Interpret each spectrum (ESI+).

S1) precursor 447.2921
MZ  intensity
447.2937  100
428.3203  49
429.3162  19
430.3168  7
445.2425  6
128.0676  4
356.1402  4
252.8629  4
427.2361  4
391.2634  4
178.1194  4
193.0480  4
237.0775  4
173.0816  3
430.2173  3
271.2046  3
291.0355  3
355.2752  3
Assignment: Best ion formula, uncertain: C21H44NaO8+. This ion alone may not settle the call. Observed at 244 s.

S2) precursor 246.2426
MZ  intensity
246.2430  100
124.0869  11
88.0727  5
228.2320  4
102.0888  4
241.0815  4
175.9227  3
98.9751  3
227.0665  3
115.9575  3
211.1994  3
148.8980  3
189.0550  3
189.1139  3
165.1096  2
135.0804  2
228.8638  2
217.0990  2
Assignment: Best ion formula, uncertain: C14H32NO2+. Observed at 247 s.

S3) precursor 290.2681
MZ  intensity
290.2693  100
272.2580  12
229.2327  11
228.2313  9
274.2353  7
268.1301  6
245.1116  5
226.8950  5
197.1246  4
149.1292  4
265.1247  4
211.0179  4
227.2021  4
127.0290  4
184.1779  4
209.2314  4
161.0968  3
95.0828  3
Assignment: Best ion formula, uncertain: C16H36NO3+. This scan alone may not settle the call. Observed at 252 s.

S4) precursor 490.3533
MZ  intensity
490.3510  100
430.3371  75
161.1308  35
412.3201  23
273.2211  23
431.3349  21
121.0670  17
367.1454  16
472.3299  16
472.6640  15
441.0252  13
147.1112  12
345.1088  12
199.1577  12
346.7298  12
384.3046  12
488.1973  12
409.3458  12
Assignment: Best ion formula, uncertain: C29H48NO5+. Much of the strong signal is not assigned to this ion. Observed at 254 s.

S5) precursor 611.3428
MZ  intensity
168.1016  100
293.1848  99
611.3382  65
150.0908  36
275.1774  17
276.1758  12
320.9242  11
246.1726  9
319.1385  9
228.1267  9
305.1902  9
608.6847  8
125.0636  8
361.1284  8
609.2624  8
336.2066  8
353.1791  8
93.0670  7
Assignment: Low-mass fragments fit 168.1016 C9H14NO2+, 150.0908 C9H12NO+. Observed at 255 s.

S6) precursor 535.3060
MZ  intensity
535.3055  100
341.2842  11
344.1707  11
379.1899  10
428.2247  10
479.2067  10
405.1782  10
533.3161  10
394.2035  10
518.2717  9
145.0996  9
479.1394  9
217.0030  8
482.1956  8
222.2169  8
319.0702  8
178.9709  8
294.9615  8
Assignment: Best ion formula, uncertain: C24H48NaO11+. This ion alone may not settle the call. Observed at 258 s.

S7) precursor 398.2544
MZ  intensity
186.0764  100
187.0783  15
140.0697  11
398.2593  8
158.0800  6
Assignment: Best ion formula, uncertain: C21H36NO6+. This scan alone may not settle the call. Observed at 262 s.
Peak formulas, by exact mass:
  140.0697 C7H10NO2+
  158.0800 C7H12NO3+
  186.0764 C8H12NO4+

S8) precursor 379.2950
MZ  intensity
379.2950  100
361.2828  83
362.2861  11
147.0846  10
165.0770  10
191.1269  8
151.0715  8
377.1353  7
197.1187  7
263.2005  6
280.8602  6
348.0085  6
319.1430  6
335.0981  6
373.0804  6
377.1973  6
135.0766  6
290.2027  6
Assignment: Best ion formula, uncertain: C22H39N2O3+. Observed at 266 s.
Peak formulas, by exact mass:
  135.0766 C4H11N2O3+
  165.0770 C9H11NO2+•
  263.2005 C17H27O2+
  361.2828 C22H37N2O2+ (H2O lost)
  379.2950 C22H39N2O3+ (precursor)

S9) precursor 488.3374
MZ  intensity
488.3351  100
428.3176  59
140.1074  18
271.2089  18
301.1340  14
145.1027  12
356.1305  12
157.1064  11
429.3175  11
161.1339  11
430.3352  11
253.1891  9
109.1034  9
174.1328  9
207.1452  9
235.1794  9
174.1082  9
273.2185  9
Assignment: Best ion formula, uncertain: C29H46NO5+. Observed at 267 s.

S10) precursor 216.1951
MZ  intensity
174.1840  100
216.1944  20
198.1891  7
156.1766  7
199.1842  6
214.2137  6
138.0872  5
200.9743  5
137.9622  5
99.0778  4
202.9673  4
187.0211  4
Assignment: Likely formula C12H25NO2 ([M+H]+, ion C12H26NO2+). This scan alone may not settle the call. Observed at 270 s.
Peak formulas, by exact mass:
  174.1840 C10H24NO+ (C2H2O lost)
  216.1944 C12H26NO2+ (precursor)

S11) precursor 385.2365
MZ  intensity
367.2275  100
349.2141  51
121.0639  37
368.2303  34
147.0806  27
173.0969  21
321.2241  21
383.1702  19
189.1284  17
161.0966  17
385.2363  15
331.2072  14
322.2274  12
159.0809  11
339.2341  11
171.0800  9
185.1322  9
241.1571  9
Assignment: Composition C24H33O4+; not identified further. This scan alone may not settle the call. Observed at 275 s.

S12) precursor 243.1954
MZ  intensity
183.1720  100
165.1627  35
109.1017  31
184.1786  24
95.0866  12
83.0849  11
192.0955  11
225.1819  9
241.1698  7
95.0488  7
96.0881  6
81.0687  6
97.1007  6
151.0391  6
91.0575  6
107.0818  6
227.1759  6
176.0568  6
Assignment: Composition C14H27O3+; not identified further. This scan alone may not settle the call. Much of the strong signal is not assigned to this ion. Observed at 280 s.

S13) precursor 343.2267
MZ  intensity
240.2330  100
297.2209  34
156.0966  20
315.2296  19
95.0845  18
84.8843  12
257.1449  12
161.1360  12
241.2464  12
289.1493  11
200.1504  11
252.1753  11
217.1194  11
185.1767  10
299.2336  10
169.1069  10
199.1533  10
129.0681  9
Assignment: Best ion formula, uncertain: C22H31O3+. Much of the strong signal is not assigned to this ion. Observed at 280 s.

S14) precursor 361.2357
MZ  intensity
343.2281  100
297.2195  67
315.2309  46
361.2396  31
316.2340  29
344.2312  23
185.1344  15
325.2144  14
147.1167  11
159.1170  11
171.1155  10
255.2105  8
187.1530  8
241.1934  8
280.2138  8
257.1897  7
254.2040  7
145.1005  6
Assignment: Composition C22H33O4+; not identified further. This scan alone may not settle the call. Observed at 282 s.

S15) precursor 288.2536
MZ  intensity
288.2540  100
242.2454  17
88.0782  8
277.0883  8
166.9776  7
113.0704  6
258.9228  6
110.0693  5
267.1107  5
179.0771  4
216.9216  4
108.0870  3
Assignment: Composition C16H34NO3+; not identified further. This scan alone may not settle the call. Observed at 283 s.

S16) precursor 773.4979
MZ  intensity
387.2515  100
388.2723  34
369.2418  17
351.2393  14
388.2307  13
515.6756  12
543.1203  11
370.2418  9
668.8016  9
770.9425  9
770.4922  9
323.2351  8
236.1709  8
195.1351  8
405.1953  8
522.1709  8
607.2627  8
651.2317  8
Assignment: Best ion formula, uncertain: C48H69O8+. Observed at 284 s.
Peak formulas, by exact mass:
  323.2351 C23H31O+
  369.2418 C24H33O3+
  387.2515 C24H35O4+

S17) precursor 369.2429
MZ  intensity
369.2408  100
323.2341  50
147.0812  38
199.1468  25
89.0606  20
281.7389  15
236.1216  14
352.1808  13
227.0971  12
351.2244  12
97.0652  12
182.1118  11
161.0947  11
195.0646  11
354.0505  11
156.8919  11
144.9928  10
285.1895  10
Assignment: Composition C24H33O3+; not identified further. This scan alone may not settle the call. Observed at 285 s.

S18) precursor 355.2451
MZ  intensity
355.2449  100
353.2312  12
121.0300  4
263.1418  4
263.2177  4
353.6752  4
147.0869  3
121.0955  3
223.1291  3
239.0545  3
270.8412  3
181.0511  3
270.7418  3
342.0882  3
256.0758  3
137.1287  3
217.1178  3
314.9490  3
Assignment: Best ion formula, uncertain: C18H36NaO5+. This ion alone may not settle the call. Observed at 285 s.

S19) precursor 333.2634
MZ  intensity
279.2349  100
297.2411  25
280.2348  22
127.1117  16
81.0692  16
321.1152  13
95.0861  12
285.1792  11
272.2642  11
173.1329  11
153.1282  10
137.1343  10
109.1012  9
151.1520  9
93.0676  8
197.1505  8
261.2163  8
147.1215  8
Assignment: Likely formula C18H36O5 ([M+H]+, ion C18H37O5+). Observed at 286 s.

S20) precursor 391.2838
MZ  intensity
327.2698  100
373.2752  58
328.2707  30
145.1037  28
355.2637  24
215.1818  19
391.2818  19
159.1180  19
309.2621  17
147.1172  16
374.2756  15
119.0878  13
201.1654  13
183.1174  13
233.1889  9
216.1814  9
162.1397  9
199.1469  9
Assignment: Composition C24H39O4+; not identified further. Observed at 287 s.

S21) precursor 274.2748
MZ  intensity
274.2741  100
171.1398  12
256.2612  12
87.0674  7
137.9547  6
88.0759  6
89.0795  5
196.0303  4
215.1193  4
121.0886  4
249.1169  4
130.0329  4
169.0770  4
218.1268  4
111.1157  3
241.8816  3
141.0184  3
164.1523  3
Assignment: Best ion formula, uncertain: C16H36NO2+. This scan alone may not settle the call. Observed at 287 s.

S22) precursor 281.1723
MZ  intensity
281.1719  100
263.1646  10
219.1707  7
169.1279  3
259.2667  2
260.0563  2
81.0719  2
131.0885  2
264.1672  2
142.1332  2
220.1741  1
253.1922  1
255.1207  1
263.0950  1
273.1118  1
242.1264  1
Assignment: Best ion formula, uncertain: C14H26NaO4+. This scan alone may not settle the call. Observed at 290 s.

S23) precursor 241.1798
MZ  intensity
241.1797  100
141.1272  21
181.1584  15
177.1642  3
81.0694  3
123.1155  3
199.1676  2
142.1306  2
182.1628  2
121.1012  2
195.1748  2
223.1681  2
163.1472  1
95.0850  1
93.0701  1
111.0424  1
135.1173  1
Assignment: Likely formula C14H24O3 ([M+H]+, ion C14H25O3+). Observed at 292 s.
Structure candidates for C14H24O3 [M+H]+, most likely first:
  CCCCCCCCC(=O)CC1CCC(=O)O1 (in silico): 19%
  none of these: 81%
Peak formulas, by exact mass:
  81.0694 C6H9+
  93.0701 C7H9+
  95.0850 C7H11+
  121.1012 C9H13+
  123.1155 C9H15+
  135.1173 C10H15+
  141.1272 C9H17O+
  163.1472 C12H19+ (C2H6O3 lost)
  177.1642 C13H21+ (CH2O2 + H2O lost)
  181.1584 C12H21O+ (C2H4O2 lost)
  199.1676 C12H23O2+ (C2H2O lost)
  223.1681 C14H23O2+ (H2O lost)
  241.1797 C14H25O3+ (precursor)

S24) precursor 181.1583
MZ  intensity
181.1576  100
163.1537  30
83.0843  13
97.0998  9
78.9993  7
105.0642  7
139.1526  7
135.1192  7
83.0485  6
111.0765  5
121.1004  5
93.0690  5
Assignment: Composition C12H21O+; not identified further. This scan alone may not settle the call. Observed at 293 s.

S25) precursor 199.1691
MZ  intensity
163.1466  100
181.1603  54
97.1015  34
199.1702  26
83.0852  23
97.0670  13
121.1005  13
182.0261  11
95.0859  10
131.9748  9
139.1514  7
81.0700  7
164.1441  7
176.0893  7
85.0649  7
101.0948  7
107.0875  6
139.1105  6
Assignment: Tentatively 5-Dodecanolide, CCCCCCCC1CCCC(=O)O1 (C12H22O2, [M+H]+). Class: Lactones. This scan alone may not settle the call. Observed at 294 s.
Structure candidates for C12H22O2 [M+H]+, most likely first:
  5-Dodecanolide, CCCCCCCC1CCCC(=O)O1: 66%
  gamma-Dodecalactone, CCCCCCCCC1CCC(=O)O1: 4%
  7-Hexyloxepan-2-one, CCCCCCC1CCCCC(=O)O1: 4%
  none of these: 26%
Peak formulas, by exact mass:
  81.0700 C6H9+
  83.0852 C6H11+
  85.0649 C5H9O+
  95.0859 C7H11+
  97.1015 C7H13+
  101.0948 C6H13O+ (C6H10O lost)
  121.1005 C9H13+ (C3H10O2 lost)
  139.1105 C9H15O+ (C3H8O lost)
  163.1466 C12H19+ (2 H2O lost)
  199.1702 C12H23O2+ (precursor)

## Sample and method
Species: Homo sapiens
MS platform: maXis
Study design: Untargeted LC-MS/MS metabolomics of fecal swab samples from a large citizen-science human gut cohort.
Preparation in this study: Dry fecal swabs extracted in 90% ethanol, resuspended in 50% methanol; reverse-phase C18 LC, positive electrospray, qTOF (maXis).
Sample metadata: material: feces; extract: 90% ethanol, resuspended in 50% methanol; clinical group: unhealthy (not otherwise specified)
Dataset: AmericanGut3K dataset
Repository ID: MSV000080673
